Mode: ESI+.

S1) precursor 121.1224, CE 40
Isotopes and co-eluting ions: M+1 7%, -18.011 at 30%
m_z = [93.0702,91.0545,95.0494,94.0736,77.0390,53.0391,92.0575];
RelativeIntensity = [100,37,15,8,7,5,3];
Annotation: No formula scored well. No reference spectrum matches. tR 6.1 min.

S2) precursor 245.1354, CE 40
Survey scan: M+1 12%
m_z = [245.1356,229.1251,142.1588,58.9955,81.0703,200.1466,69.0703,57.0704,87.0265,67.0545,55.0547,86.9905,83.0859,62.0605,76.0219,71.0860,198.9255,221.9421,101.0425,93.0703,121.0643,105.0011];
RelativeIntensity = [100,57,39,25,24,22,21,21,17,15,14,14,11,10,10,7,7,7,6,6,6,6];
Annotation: Small ions: 93.0703 C7H9+, 83.0859 C6H11+, 81.0703 C6H9+, 71.0860 C5H11+, 69.0703 C5H9+, 67.0545 C5H7+, 62.0605 C2H8NO+, 57.0704 C4H9+, 55.0547 C4H7+. No formula scored well. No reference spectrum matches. tR 6.1 min.

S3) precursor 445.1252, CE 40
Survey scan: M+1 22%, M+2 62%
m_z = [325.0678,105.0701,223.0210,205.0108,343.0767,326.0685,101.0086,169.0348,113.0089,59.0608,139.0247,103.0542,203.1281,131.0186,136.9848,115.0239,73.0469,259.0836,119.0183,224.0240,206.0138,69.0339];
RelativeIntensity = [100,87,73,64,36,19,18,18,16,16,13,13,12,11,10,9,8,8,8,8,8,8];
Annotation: Small ions: 105.0701 C8H9+, 103.0542 C8H7+, 69.0339 C4H5O+, 59.0608 C2H7N2+. No formula scored well. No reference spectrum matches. tR 6.0 min.

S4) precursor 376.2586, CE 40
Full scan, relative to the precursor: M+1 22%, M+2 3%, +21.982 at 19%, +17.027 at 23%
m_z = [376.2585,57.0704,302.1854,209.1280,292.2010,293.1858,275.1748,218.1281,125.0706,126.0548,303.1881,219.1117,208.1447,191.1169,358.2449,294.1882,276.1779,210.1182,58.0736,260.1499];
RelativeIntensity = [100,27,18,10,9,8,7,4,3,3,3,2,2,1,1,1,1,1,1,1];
label = ["C21H34N3O3+ precursor","C4H9+ (piece *C(C)(C)C)","","C11H17N2O2+","","C16H25N2O3+","C16H23N2O2+ (piece *c1cc(NC(=O)C(C)(C)C)cc(NC(=O)C(C)(C)C)c1)","C12H16N3O+","C6H9N2O+","C6H8NO2+","","","C11H18N3O+","","","","","","",""]
Annotation: Likely CC(C)(C)C(=O)Nc1cc(NC(=O)C(C)(C)C)cc(NC(=O)C(C)(C)C)c1 (C21H33N3O3, [M+H]+). tR 6.1 min.
Possible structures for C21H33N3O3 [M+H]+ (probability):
  CC(C)(C)C(=O)Nc1cc(NC(=O)C(C)(C)C)cc(NC(=O)C(C)(C)C)c1: 0.75
  none of these: 0.25

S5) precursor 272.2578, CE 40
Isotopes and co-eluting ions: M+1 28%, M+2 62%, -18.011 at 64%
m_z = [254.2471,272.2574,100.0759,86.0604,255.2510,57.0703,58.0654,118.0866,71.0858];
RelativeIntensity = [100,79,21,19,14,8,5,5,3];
label = ["C16H32NO+","C16H34NO2+ precursor","C5H10NO+","C4H8NO+","","C4H9+","C3H8N+","C5H12NO2+",""]
Annotation: C16H34NO2+; most likely C16H33NO2 as [M+H]+. No structure assigned. tR 6.0 min.
Possible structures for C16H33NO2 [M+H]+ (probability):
  CCCCCCCCCCCCN1CCOC(O)C1 (in silico): 0.11
  none of these: 0.89

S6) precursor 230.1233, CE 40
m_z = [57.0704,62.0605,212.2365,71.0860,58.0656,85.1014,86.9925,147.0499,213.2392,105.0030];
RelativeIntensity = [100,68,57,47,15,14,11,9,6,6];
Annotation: Small ions: 71.0860 C5H11+, 62.0605 C2H8NO+, 58.0656 C3H8N+, 57.0704 C4H9+. No formula scored well. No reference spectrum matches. The spectrum may be mixed. tR 6.0 min.

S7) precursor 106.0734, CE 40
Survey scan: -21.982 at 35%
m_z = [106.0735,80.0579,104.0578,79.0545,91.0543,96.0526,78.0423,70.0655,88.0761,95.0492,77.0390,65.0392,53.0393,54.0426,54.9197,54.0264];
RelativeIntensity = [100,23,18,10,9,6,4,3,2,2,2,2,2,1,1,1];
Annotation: Mass differences fit C2H4 to 78.0423. No formula scored well. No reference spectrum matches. tR 6.0 min.

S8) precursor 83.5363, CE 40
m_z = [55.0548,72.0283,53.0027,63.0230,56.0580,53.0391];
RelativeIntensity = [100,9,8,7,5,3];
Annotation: No formula scored well. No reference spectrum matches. The spectrum may be mixed. tR 6.1 min.

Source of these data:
Sample origin: Homo sapiens
Instrument: Thermo Q Exactive HF-X Orbitrap
Strain: SNU-668 Erastin-resistant
Genotype: non-targeting control shRNA
Method: positive ion mode
Material: gastric cancer cells
This injection: treatment: Control; chromatography: Reversed phase; ACQUITY UPLC HSS T3 (100 x 2.1 mm, 1.8 µm)
Title: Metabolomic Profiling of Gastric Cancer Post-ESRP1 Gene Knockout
